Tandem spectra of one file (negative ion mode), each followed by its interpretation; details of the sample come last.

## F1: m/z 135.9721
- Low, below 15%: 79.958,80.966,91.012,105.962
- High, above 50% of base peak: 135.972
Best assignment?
Reads as inorganic or metal-containing ion. A better scan would help confirm this. Estimated probability 0.78. RT 3.3 min. Collision energy 53.

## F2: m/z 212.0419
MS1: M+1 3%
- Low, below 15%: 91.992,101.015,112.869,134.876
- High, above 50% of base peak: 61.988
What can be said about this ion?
Unassigned. RT 3.5 min. Collision energy 53.

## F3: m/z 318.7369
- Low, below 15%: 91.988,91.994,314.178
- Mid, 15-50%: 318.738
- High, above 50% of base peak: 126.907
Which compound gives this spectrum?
Reads as inorganic or metal-containing ion. Estimated probability 0.65. RT 3.3 min. Collision energy 53.

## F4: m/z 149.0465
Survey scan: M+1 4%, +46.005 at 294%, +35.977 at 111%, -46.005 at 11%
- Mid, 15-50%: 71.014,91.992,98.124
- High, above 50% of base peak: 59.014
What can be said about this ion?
Best ion formula, uncertain: C5H9O5-. Estimated probability 0.70. RT 3.5 min. Collision energy 53.

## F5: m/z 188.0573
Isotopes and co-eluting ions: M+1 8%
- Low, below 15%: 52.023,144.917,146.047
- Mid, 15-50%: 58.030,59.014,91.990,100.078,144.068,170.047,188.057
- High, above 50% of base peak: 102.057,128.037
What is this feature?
Precursor loses H2O to 170.047, C2H4O2 to 128.037, C3H2O3 to 102.057, C5H7NO3 to 59.014. By mass alone: 146.047 C6H4N5-, 59.014 C2H3O2-, 58.030 C2H4NO-. RT 3.4 min. Collision energy 53.

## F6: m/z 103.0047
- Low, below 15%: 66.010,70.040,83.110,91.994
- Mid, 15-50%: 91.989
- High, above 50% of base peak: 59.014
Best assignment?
Precursor loses CO2 to 59.014. By mass alone: 59.014 C2H3O2-. RT 3.3 min. Collision energy 53.

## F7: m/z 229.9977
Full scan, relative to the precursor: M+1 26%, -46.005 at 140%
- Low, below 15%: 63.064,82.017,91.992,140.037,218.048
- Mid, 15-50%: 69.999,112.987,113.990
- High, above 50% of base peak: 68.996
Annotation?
Best ion formula, uncertain: C4H3F6O4-. What was isolated is the M+1 isotope of that ion. Estimated probability 0.72. RT 3.4 min. Collision energy 53.

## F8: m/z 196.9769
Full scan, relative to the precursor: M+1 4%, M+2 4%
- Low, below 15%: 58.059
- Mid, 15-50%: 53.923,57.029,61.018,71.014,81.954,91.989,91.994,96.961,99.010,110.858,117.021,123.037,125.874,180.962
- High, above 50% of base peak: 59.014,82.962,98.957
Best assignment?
Precursor loses SO3 to 117.021. By mass alone: 71.014 C3H3O2-, 59.014 C2H3O2-. RT 3.4 min. Collision energy 53.

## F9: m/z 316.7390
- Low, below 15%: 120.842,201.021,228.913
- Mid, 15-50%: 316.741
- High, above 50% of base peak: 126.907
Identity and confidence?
Reads as inorganic or metal-containing ion. Estimated probability 0.65. RT 3.3 min. Collision energy 53.

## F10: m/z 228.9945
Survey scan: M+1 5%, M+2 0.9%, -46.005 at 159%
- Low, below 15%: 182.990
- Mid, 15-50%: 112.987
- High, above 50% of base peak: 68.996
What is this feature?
Best ion formula, uncertain: C4H3F6O4-. Estimated probability 0.84. RT 3.5 min. Collision energy 53.

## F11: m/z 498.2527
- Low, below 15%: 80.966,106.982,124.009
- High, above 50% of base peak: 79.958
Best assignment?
Likely formula C25H41NO7S ([M-H]-, ion C25H40NO7S-). Estimated probability 0.72. The spectrum may be mixed. RT 3.5 min. Collision energy 53.
Ranked candidates for C25H41NO7S [M-H]-: CC(CC(=O)NCCS(=O)(=O)O)C1CCC2C3C(=O)CC4CC(O)CCC4(C)C3CC(O)C12C (in silico), p=0.12; something else, p=0.88

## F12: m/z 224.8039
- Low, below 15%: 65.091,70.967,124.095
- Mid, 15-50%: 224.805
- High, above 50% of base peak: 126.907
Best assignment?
Reads as inorganic or metal-containing ion. Estimated probability 0.65. RT 3.2 min. Collision energy 53.

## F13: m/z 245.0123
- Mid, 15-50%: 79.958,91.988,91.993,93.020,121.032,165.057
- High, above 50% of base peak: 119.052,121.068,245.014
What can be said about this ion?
Composition C9H9O6S-; not identified further. RT 3.3 min. Collision energy 53.

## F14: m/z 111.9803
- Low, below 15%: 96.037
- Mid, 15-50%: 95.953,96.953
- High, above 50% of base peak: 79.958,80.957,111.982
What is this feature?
Reads as inorganic or metal-containing ion. Estimated probability 0.80. The spectrum may be mixed. RT 3.2 min. Collision energy 53.

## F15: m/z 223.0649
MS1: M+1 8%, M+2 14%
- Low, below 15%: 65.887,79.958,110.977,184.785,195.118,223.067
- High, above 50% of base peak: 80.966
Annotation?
Likely formula C8H16O5S ([M-H]-, ion C8H15O5S-). A better scan would help confirm this. Estimated probability 0.76. RT 3.3 min. Collision energy 53.

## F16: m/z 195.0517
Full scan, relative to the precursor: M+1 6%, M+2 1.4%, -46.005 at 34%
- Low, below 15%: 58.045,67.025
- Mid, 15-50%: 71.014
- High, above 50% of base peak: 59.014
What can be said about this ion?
Best ion formula, uncertain: C6H11O7-. A better scan would help confirm this. Estimated probability 0.77. RT 3.5 min. Collision energy 53.

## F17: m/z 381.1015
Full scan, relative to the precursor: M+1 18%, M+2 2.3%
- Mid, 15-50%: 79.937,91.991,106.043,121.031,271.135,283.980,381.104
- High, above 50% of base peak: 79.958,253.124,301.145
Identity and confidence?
Precursor loses SO3 to 301.145. Tentatively Enterodiol sulfate, O=S(=O)(O)Oc1cccc(CC(CO)C(CO)Cc2cccc(O)c2)c1 (C18H22O7S, [M-H]-). Likely class: Dibenzylbutane lignans. Estimated probability 0.52. RT 3.5 min. Collision energy 53.
Ranked candidates for C18H22O7S [M-H]-: Enterodiol sulfate, O=S(=O)(O)Oc1cccc(CC(CO)C(CO)Cc2cccc(O)c2)c1, p=0.52; something else, p=0.48

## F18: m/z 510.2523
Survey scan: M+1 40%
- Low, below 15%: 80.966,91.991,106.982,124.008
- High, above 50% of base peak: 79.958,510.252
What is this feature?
Best ion formula, uncertain: C26H40NO7S-. Likely class: Steroids and steroid derivatives. Estimated probability 0.68. RT 3.3 min. Collision energy 53.

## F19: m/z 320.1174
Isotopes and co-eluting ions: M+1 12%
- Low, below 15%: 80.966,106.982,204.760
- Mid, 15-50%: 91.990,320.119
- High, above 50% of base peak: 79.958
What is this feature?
Formula candidates: C13H22NO6S- 0.63. If right, neutral C13H23NO6S, [M-H]-. RT 3.4 min. Collision energy 53.

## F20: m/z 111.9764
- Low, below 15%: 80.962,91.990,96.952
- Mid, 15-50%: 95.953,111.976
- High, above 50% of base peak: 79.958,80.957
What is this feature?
Reads as inorganic or metal-containing ion. Estimated probability 0.80. The spectrum may be mixed. RT 3.3 min. Collision energy 53.

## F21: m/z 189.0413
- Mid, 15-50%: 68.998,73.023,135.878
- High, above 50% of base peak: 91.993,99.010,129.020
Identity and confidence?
Precursor loses C2H4O2 to 129.020. Best ion formula, uncertain: C7H9O6-. A better scan would help confirm this. Estimated probability 0.86. RT 3.3 min. Collision energy 53.

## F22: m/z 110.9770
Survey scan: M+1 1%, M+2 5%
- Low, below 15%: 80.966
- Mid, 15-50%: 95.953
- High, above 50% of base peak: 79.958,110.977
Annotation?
Reads as inorganic or metal-containing ion. Estimated probability 0.80. RT 3.4 min. Collision energy 53.

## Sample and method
Species: Mus musculus
Acquired on: Thermo Q Exactive Orbitrap
Material: duodenum intestinal content
Time: 4 h after injection
Treatment: vehicle (saline)
Sample metadata: sample source: Intestinal content; treatment group: Vehicle
Dataset: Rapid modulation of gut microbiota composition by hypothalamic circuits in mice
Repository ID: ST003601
